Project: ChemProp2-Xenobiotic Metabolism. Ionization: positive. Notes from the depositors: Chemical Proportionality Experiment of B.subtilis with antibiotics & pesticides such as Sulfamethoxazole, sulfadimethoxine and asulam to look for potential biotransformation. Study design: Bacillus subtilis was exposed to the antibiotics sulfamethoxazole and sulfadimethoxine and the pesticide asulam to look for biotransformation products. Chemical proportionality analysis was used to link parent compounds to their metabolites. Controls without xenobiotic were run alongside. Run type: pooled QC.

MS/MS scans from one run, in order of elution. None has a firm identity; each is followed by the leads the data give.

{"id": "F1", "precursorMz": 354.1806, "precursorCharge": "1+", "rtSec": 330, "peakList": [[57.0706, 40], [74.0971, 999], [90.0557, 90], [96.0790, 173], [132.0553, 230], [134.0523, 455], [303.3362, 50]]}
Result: Small ions: 90.0557 C3H8NO2+, 74.0971 C4H12N+. No confident formula. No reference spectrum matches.

{"id": "F2", "precursorMz": 347.3153, "precursorCharge": "1+", "rtSec": 336, "peakList": [[57.0706, 448, "C4H9+"], [64.9730, 42], [71.0862, 387, "C5H11+"], [85.1015, 216, "C6H13+"], [89.0602, 999], [133.0855, 103], [135.1758, 49], [151.0966, 117, "C6H15O4+ (C14H28 lost)"], [184.9401, 56], [278.9404, 55]]}
Result: Likely 2-[2-(2-tetradecoxyethoxy)ethoxy]ethanol, CCCCCCCCCCCCCCOCCOCCOCCO or a close isomer (C20H42O4, [M+H]+). Likely class: Organooxygen compounds.
Structure candidates for C20H42O4 [M+H]+, most likely first: 2-[2-(2-tetradecoxyethoxy)ethoxy]ethanol, CCCCCCCCCCCCCCOCCOCCOCCO: 0.71; not listed: 0.29

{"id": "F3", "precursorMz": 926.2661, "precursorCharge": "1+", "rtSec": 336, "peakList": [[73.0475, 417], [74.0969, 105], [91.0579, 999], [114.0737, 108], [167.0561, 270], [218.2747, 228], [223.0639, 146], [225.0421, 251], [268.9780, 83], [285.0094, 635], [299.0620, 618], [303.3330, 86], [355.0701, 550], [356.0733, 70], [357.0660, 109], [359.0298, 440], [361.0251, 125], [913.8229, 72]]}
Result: Likely siloxane background ion.

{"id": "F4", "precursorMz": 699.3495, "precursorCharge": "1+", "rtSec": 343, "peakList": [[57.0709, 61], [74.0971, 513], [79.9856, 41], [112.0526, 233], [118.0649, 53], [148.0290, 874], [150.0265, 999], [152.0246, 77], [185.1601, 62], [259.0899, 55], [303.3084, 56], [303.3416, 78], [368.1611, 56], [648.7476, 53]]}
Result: Small ions: 118.0649 C8H8N+, 74.0971 C4H12N+. No confident formula. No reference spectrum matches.

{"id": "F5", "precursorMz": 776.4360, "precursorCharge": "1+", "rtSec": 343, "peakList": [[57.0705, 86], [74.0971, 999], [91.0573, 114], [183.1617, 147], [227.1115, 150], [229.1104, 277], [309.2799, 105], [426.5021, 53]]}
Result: Small ions: 74.0971 C4H12N+, 57.0705 C4H9+. No confident formula. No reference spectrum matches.

{"id": "F6", "precursorMz": 582.4941, "precursorCharge": "1+", "rtSec": 347, "peakList": [[57.0705, 201, "C4H9+"], [71.0860, 53, "C5H11+"], [74.0972, 999], [75.1003, 95], [85.1018, 63, "C6H13+"], [89.0604, 134], [91.1261, 55], [94.1217, 49], [119.8782, 51], [184.9099, 53], [199.0385, 49], [278.9370, 61]]}
Result: Ion formula probably C31H68NO8+.

{"id": "F7", "precursorMz": 392.3737, "precursorCharge": "1+", "rtSec": 349, "peakList": [[57.0707, 322, "C4H9+"], [71.0862, 316, "C5H11+"], [74.0971, 421], [79.0929, 41], [85.1016, 221, "C6H13+"], [89.0603, 999], [107.0708, 66, "C4H11O3+"], [133.0859, 139], [151.0968, 398, "C6H15O4+"], [222.0360, 52], [303.3294, 100]]}
Result: Ion formula probably C22H50NO4+.

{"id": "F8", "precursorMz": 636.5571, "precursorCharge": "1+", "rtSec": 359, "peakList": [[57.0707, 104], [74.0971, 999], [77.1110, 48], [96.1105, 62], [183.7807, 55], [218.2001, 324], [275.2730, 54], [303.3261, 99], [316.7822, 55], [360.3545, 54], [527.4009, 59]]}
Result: Small ions: 74.0971 C4H12N+, 57.0707 C4H9+. No confident formula. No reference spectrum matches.

{"id": "F9", "precursorMz": 534.4731, "precursorCharge": "1+", "rtSec": 360, "peakList": [[57.0706, 121, "C4H9+"], [62.9938, 43], [68.0248, 42], [74.0971, 999, "C4H12N+"], [281.2055, 47], [303.3321, 172], [318.2885, 47], [437.9635, 48], [449.4803, 43]]}
Result: Ion formula probably C30H64NO6+. This ion alone may not settle the call.

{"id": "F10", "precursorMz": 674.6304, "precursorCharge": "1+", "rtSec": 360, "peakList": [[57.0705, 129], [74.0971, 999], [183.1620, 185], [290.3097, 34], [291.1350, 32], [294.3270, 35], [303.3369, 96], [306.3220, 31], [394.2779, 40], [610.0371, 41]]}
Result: Small ions: 74.0971 C4H12N+, 57.0705 C4H9+. Formula candidates: C40H84NO6+ 0.60. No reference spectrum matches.

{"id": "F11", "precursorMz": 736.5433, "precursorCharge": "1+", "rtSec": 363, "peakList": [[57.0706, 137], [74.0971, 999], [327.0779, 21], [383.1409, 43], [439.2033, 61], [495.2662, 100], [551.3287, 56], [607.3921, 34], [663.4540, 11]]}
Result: Small ions: 74.0971 C4H12N+, 57.0706 C4H9+. Formula candidates: C46H75NO4P+ 0.12. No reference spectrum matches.

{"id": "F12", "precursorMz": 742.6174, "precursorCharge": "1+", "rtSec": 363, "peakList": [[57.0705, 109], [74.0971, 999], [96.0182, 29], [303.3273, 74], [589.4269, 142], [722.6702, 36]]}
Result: Small ions: 74.0971 C4H12N+, 57.0705 C4H9+. Formula candidates: C43H84NO8+ 0.09. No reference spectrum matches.

{"id": "F13", "precursorMz": 596.5107, "precursorCharge": "1+", "rtSec": 365, "peakList": [[57.0706, 409, "C4H9+"], [69.0706, 44, "C5H9+"], [71.0861, 334, "C5H11+"], [73.0654, 94, "C4H9O+"], [74.0970, 559], [78.9228, 47], [83.0854, 42, "C6H11+"], [85.1016, 165, "C6H13+"], [89.0603, 999], [97.1014, 55, "C7H13+"], [133.0861, 310], [150.0410, 45, "C4H8NO5+"], [166.9006, 43], [177.1113, 65], [303.3164, 93], [303.3520, 53], [537.3076, 46], [546.5441, 48]]}
Result: Ion formula probably C32H70NO8+.

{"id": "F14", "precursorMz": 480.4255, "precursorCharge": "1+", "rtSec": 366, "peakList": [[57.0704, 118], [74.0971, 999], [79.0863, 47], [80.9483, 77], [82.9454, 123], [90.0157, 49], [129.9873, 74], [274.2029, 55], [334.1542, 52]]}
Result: Small ions: 74.0971 C4H12N+, 57.0704 C4H9+. No confident formula. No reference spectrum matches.

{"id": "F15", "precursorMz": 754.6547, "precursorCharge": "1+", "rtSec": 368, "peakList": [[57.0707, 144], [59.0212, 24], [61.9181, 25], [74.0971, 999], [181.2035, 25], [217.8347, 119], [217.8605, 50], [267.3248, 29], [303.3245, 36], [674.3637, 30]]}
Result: Formula candidates: C45H88NO7+ 0.51. The first would be C45H87NO7 as [M+H]+. Assuming C45H88NO7+: assigned ions: 74.0971 C4H12N+, 57.0707 C4H9+. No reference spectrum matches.

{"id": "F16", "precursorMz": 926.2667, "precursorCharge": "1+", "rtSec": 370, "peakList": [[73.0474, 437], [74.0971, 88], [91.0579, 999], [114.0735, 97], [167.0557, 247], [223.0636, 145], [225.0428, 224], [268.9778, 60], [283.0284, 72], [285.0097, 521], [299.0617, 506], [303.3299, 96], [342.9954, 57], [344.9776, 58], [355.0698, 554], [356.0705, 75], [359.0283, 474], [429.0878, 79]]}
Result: Likely siloxane background ion.

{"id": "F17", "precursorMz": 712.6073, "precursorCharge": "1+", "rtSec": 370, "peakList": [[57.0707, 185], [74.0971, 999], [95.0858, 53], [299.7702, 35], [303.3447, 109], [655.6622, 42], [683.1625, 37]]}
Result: Small ions: 95.0858 C7H11+, 74.0971 C4H12N+, 57.0707 C4H9+. Formula candidates: C42H82NO7+ 0.39. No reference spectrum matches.

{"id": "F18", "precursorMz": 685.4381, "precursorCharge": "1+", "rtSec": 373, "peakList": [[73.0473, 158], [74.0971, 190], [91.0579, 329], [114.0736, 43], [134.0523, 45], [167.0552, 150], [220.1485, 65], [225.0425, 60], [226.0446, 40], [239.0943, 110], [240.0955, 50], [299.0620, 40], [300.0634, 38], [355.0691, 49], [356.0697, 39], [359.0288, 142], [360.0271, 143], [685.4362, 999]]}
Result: Ion formula C42H63NaO4P+; adduct and structure open. This ion alone may not settle the call.

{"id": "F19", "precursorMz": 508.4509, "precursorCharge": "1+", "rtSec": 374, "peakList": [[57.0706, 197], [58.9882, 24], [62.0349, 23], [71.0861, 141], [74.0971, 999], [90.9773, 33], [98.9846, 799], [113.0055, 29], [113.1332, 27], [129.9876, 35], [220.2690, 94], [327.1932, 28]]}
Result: Small ions: 74.0971 C4H12N+, 71.0861 C5H11+, 57.0706 C4H9+. No confident formula. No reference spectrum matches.

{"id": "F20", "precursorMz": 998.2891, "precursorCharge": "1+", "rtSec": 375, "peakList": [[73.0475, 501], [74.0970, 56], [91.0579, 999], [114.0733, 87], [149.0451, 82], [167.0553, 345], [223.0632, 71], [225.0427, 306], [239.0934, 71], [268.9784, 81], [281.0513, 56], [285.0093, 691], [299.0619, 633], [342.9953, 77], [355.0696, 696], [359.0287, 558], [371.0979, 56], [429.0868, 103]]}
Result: Likely siloxane background ion.

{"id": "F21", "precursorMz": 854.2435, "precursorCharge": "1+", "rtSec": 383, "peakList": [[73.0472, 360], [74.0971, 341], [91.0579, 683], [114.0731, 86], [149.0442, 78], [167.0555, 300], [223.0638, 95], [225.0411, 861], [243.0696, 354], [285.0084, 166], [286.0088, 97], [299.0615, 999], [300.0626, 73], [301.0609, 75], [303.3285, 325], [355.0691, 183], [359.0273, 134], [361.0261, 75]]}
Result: Likely siloxane background ion.

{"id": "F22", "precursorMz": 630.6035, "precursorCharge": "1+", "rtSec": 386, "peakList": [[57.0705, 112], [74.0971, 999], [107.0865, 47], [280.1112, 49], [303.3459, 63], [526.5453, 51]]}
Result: Formula candidates: C38H80NO5+ 0.74. Assuming C38H80NO5+: assigned ions: 107.0865 C8H11+, 57.0705 C4H9+. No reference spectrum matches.

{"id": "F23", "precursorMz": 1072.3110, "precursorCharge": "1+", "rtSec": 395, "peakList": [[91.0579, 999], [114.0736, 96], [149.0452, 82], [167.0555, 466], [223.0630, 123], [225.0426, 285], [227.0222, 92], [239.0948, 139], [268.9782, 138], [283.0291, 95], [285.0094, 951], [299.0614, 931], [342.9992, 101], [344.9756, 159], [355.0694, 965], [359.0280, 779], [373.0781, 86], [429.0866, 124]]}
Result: Likely siloxane background ion.

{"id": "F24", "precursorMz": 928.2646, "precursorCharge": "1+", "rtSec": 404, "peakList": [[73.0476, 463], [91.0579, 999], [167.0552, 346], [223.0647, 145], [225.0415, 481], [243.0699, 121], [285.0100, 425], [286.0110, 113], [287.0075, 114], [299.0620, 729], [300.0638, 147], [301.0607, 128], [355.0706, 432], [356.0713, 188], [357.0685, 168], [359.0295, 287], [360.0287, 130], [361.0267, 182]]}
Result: Likely siloxane background ion.

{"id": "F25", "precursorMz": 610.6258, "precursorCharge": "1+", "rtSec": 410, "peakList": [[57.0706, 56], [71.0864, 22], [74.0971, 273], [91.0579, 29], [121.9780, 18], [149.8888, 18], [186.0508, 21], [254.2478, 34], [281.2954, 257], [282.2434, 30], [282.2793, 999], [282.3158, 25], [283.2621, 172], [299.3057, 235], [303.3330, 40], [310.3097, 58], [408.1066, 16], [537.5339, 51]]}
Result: Small ions: 74.0971 C4H12N+, 57.0706 C4H9+. Formula candidates: C38H80N3O2+ 0.28. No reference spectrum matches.
